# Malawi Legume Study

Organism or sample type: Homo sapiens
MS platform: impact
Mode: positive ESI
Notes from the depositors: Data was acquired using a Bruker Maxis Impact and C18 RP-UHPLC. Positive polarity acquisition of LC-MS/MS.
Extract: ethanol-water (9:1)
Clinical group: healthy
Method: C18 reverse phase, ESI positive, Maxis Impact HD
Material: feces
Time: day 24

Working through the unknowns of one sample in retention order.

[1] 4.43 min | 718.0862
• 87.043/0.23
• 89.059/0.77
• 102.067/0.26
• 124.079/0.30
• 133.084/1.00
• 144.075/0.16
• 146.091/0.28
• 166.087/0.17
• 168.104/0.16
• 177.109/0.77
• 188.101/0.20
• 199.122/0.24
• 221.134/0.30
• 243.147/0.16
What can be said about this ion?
Small ions: 146.091 C5H12N3O2+, 89.059 C4H9O2+, 87.043 C4H7O2+.

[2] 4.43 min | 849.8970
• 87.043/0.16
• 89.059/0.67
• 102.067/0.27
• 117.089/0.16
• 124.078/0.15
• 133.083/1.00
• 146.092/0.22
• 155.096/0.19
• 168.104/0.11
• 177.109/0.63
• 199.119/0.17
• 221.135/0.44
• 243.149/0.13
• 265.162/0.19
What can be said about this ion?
Small ions: 89.059 C4H9O2+, 87.043 C4H7O2+.

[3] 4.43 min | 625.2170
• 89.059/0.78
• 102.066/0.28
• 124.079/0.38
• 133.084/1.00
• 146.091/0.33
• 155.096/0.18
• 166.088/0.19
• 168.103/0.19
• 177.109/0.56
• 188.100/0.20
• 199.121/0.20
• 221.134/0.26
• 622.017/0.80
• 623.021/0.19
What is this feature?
Small ions: 168.103 C9H14NO2+, 146.091 C5H12N3O2+, 89.059 C4H9O2+.
